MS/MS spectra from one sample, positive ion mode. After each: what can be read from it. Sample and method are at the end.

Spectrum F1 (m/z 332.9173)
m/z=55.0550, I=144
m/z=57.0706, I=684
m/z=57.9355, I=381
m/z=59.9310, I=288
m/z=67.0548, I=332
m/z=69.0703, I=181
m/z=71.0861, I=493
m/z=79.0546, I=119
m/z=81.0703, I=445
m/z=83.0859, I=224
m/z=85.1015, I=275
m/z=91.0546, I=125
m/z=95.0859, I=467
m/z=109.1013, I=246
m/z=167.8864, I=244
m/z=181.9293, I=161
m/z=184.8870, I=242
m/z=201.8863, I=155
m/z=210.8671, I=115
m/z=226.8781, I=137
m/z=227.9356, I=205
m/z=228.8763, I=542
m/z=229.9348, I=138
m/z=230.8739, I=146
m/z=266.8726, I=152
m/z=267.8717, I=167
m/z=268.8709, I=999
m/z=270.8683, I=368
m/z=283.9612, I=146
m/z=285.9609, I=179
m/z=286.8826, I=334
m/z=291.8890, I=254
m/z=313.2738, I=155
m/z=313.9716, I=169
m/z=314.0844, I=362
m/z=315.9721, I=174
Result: Likely inorganic or metal-containing ion. Eluted at 351 s.

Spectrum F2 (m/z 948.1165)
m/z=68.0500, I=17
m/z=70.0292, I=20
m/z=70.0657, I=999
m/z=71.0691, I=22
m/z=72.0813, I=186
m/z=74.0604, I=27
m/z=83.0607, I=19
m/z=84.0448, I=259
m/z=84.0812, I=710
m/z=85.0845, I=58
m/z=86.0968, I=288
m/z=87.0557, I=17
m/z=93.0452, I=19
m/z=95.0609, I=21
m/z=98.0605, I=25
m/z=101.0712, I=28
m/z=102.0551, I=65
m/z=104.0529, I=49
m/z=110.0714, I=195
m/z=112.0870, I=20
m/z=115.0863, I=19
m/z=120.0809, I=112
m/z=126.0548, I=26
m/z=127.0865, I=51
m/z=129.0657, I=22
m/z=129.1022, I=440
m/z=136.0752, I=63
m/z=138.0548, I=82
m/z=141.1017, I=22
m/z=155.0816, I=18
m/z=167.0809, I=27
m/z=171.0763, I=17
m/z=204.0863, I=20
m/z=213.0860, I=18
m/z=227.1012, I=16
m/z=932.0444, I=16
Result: Fragments with one fitting formula: 120.0809 C8H10N+, 110.0714 C5H8N3+, 102.0551 C4H8NO2+, 86.0968 C5H12N+, 84.0812 C5H10N+, 84.0448 C4H6NO+, 72.0813 C4H10N+, 70.0657 C4H8N+. Possible markers: 110.0714 (histidine immonium), 86.0968 (leucine or isoleucine immonium), 84.0812 (lysine or pipecolate immonium). Eluted at 374 s.

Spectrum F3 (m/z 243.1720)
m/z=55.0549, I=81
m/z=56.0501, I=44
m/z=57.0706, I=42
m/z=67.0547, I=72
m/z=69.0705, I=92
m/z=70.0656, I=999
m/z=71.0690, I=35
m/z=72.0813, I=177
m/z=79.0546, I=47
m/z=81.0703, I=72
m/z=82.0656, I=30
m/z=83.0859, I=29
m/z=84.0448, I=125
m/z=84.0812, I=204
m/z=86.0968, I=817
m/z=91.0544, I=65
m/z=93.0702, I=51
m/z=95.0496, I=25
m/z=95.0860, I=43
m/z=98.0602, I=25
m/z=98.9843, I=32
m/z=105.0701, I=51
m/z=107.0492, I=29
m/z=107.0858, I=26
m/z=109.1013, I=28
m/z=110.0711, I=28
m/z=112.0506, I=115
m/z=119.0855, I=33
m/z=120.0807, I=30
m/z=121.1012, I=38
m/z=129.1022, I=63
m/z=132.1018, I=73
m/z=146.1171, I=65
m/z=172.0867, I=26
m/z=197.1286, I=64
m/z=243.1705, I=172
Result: Fragments with one fitting formula: 105.0701 C8H9+, 93.0702 C7H9+, 91.0544 C7H7+, 86.0968 C5H12N+, 84.0812 C5H10N+, 84.0448 C4H6NO+, 81.0703 C6H9+, 72.0813 C4H10N+, 70.0656 C4H8N+, 69.0705 C5H9+, 67.0547 C5H7+, 55.0549 C4H7+. Possible markers: 86.0968 (leucine or isoleucine immonium), 84.0812 (lysine or pipecolate immonium), 70.0656 (proline immonium). Eluted at 138 s.

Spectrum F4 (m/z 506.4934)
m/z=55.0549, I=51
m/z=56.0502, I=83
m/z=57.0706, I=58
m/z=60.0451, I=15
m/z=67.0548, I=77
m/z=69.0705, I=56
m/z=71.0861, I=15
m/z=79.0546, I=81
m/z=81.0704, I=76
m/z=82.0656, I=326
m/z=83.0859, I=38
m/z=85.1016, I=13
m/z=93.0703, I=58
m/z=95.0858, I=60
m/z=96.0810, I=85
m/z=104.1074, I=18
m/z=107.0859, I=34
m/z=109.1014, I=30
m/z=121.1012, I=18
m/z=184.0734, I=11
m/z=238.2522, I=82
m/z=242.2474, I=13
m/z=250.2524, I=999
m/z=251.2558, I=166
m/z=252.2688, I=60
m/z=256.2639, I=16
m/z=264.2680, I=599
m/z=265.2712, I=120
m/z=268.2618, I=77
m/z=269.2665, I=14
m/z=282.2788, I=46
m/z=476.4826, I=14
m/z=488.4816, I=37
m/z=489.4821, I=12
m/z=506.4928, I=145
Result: Composition C33H64NO2+; not identified further. Eluted at 239 s.

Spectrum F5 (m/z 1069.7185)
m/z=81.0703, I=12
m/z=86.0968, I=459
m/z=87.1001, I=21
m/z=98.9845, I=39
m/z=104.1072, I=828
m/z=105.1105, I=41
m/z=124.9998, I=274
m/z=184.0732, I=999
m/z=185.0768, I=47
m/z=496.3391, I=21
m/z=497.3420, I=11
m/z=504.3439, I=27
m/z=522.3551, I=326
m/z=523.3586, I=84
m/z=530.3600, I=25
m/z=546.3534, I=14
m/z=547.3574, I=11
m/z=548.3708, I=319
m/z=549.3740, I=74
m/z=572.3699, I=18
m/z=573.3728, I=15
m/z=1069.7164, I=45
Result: Likely the lipid LPC 18:0 (C26H54NO7P, [2M+Na]+). Another ion of the same compound would help confirm this. Eluted at 179 s.
Fragment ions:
  1069.7164 = precursor
  104.1072 = C5H14NO+
  86.0968 = C5H12N+

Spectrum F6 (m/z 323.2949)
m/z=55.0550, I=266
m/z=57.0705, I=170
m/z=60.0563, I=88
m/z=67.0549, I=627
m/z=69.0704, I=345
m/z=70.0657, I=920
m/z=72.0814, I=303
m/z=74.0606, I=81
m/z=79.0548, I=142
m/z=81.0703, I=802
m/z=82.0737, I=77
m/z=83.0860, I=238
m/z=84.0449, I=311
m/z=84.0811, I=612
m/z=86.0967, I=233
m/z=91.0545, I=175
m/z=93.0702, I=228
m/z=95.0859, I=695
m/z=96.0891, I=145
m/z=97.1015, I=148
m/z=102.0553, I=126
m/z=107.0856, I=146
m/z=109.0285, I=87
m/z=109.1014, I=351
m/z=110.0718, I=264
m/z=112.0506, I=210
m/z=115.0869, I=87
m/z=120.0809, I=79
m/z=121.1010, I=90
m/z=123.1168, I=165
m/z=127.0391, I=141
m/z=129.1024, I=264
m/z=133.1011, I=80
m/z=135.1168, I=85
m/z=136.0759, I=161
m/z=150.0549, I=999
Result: Fragments with one fitting formula: 135.1168 C10H15+, 123.1168 C9H15+, 121.1010 C9H13+, 120.0809 C8H10N+, 115.0869 C5H11N2O+, 112.0506 C4H6N3O+, 110.0718 C5H8N3+, 109.1014 C8H13+, 109.0285 C6H5O2+, 107.0856 C8H11+, 102.0553 C4H8NO2+, 97.1015 C7H13+, 95.0859 C7H11+, 93.0702 C7H9+, 91.0545 C7H7+, 86.0967 C5H12N+, 84.0811 C5H10N+, 84.0449 C4H6NO+, 83.0860 C6H11+, 81.0703 C6H9+, 79.0548 C6H7+, 74.0606 C3H8NO+, 72.0814 C4H10N+, 70.0657 C4H8N+, 69.0704 C5H9+, 67.0549 C5H7+, 57.0705 C4H9+, 55.0550 C4H7+. Possible markers: 110.0718 (histidine immonium), 91.0545 (benzyl or tropylium), 86.0967 (leucine or isoleucine immonium). Eluted at 62 s.

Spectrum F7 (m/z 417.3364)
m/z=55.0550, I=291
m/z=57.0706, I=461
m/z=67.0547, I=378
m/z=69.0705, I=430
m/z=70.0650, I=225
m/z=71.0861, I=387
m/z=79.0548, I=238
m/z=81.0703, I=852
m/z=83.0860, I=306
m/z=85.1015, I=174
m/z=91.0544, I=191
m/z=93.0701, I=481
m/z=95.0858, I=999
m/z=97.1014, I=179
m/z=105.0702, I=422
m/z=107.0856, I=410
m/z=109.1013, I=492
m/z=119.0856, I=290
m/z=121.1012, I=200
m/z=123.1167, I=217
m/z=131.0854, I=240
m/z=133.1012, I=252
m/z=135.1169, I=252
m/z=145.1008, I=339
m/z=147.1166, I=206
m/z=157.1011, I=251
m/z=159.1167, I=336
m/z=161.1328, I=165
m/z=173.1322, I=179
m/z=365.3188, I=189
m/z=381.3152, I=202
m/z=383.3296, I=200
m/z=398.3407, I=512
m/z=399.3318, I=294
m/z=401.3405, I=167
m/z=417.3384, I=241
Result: Mass differences fit 2 H2O to 381.3152. Fragments with one fitting formula: 173.1322 C13H17+, 161.1328 C12H17+, 159.1167 C12H15+, 157.1011 C12H13+, 147.1166 C11H15+, 135.1169 C10H15+, 133.1012 C10H13+, 131.0854 C10H11+, 123.1167 C9H15+, 121.1012 C9H13+, 119.0856 C9H11+, 109.1013 C8H13+, 107.0856 C8H11+, 105.0702 C8H9+, 97.1014 C7H13+, 95.0858 C7H11+, 93.0701 C7H9+, 91.0544 C7H7+, 85.1015 C6H13+, 83.0860 C6H11+, 81.0703 C6H9+, 79.0548 C6H7+, 71.0861 C5H11+, 70.0650 C4H8N+, 69.0705 C5H9+, 67.0547 C5H7+, 57.0706 C4H9+, 55.0550 C4H7+. Possible markers: 91.0544 (benzyl or tropylium), 70.0650 (proline immonium). Eluted at 8 s.

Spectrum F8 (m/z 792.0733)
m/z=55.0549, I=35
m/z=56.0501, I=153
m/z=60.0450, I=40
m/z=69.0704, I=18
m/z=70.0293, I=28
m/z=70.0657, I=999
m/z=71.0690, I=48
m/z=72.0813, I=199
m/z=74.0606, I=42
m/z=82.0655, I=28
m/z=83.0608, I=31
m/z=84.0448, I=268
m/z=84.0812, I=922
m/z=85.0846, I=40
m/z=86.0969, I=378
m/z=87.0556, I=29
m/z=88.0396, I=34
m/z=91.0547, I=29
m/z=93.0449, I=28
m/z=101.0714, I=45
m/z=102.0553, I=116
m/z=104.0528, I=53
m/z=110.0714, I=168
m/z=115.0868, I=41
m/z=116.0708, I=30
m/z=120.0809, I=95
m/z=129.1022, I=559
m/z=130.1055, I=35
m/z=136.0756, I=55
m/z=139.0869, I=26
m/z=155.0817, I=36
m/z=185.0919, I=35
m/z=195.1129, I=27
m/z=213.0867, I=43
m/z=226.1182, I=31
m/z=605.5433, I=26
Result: Fragments with one fitting formula: 120.0809 C8H10N+, 110.0714 C5H8N3+, 102.0553 C4H8NO2+, 86.0969 C5H12N+, 84.0812 C5H10N+, 84.0448 C4H6NO+, 72.0813 C4H10N+, 70.0657 C4H8N+, 56.0501 C3H6N+. Possible markers: 110.0714 (histidine immonium), 86.0969 (leucine or isoleucine immonium), 84.0812 (lysine or pipecolate immonium). Eluted at 372 s.

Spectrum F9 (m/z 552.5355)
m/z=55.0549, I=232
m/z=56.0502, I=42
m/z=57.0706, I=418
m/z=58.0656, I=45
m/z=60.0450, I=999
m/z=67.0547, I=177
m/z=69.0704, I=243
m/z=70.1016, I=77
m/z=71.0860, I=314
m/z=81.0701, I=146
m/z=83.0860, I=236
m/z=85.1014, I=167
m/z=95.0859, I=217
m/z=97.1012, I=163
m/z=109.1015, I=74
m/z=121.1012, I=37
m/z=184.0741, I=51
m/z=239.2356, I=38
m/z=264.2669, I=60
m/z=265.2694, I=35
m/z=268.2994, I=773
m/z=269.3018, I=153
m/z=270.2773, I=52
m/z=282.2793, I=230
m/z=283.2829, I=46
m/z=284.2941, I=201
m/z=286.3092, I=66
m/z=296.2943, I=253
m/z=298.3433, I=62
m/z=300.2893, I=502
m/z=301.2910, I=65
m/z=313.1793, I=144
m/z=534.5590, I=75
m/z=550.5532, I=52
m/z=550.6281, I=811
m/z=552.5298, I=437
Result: Ion formula probably C35H70NO3+. Eluted at 294 s.
Fragment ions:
  552.5298 = precursor
  300.2893 = C18H38NO2+
  296.2943 = C19H38NO+
  282.2793 = C18H36NO+
  268.2994 = C18H38N+
  109.1015 = C8H13+
  97.1012 = C7H13+
  95.0859 = C7H11+
  85.1014 = C6H13+
  83.0860 = C6H11+
  81.0701 = C6H9+
  71.0860 = C5H11+
  69.0704 = C5H9+
  67.0547 = C5H7+
  60.0450 = C2H6NO+
  58.0656 = C3H8N+
  57.0706 = C4H9+
  56.0502 = C3H6N+
  55.0549 = C4H7+

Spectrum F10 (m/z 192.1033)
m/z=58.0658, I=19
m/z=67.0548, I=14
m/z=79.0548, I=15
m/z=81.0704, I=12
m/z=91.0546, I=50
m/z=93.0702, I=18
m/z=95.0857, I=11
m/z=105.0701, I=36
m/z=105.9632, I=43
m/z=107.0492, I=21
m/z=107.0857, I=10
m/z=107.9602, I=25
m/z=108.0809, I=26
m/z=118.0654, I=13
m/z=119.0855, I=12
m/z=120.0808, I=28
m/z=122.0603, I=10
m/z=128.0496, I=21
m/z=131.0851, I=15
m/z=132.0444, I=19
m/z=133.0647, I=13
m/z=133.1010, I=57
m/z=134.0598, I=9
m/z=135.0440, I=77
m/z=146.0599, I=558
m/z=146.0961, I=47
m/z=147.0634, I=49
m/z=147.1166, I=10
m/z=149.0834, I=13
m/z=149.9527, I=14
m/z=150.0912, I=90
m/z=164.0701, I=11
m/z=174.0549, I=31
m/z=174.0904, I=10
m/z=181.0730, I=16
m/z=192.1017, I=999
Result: Fragments with one fitting formula: 146.0961 C10H12N+, 133.1010 C10H13+, 120.0808 C8H10N+, 105.0701 C8H9+, 91.0546 C7H7+. Eluted at 137 s.

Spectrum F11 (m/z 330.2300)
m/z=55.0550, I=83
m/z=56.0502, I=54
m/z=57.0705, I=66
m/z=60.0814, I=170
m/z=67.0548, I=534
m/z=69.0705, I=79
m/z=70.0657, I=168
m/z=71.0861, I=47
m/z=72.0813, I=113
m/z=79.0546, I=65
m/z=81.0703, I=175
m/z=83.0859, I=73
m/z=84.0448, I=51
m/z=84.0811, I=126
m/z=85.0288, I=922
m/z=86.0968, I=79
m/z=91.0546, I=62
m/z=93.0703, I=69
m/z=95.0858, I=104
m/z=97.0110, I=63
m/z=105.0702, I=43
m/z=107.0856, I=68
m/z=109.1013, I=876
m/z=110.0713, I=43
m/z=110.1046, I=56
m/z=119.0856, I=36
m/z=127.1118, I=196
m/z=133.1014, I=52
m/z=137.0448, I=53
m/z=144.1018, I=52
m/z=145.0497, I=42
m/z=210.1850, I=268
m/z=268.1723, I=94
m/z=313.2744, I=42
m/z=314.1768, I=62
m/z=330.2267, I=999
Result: Fragments with one fitting formula: 127.1118 C8H15O+, 109.1013 C8H13+, 107.0856 C8H11+, 95.0858 C7H11+, 93.0703 C7H9+, 91.0546 C7H7+, 86.0968 C5H12N+, 85.0288 C4H5O2+, 84.0811 C5H10N+, 84.0448 C4H6NO+, 83.0859 C6H11+, 81.0703 C6H9+, 79.0546 C6H7+, 72.0813 C4H10N+, 71.0861 C5H11+, 70.0657 C4H8N+, 69.0705 C5H9+, 67.0548 C5H7+, 60.0814 C3H10N+, 57.0705 C4H9+, 56.0502 C3H6N+, 55.0550 C4H7+. Possible markers: 85.0288 (the acylcarnitine marker), 70.0657 (proline immonium). Eluted at 147 s.

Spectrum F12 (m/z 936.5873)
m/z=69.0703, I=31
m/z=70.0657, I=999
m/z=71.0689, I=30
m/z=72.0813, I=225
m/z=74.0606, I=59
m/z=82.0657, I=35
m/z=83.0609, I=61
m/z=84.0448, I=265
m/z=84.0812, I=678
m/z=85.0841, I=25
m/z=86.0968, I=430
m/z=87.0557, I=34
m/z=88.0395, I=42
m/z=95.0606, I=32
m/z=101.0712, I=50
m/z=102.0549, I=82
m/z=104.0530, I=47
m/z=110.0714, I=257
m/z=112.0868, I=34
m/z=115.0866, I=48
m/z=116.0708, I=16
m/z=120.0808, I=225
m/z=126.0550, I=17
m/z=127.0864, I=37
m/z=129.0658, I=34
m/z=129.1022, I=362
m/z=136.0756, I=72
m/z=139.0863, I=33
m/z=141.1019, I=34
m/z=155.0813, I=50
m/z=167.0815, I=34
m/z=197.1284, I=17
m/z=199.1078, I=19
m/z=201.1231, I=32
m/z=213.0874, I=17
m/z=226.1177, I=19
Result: Fragments with one fitting formula: 120.0808 C8H10N+, 110.0714 C5H8N3+, 102.0549 C4H8NO2+, 86.0968 C5H12N+, 84.0812 C5H10N+, 84.0448 C4H6NO+, 83.0609 C4H7N2+, 74.0606 C3H8NO+, 72.0813 C4H10N+, 70.0657 C4H8N+. Possible markers: 120.0808 (phenylalanine immonium), 110.0714 (histidine immonium), 86.0968 (leucine or isoleucine immonium). Eluted at 369 s.

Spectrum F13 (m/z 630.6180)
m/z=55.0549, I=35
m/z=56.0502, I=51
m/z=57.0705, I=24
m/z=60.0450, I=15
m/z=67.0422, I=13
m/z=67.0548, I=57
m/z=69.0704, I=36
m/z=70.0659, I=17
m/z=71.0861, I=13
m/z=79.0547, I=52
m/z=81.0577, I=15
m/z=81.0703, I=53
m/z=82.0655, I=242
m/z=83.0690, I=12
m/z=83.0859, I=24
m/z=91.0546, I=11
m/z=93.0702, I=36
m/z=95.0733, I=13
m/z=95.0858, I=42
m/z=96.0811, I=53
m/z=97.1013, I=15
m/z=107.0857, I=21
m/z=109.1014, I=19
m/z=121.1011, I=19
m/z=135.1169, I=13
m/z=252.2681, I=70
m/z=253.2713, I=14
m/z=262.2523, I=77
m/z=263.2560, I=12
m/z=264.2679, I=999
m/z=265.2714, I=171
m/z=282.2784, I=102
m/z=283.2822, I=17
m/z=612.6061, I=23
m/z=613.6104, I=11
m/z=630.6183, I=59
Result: Composition C42H80NO2+; not identified further. Eluted at 303 s.

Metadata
Organism or sample type: Mus musculus
MS platform: Q Exactive Plus
Time: 10 days of treatment
Intestine segment position: C
Health: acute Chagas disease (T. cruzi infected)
Treatment: vehicle
Material: large intestine tissue
Project: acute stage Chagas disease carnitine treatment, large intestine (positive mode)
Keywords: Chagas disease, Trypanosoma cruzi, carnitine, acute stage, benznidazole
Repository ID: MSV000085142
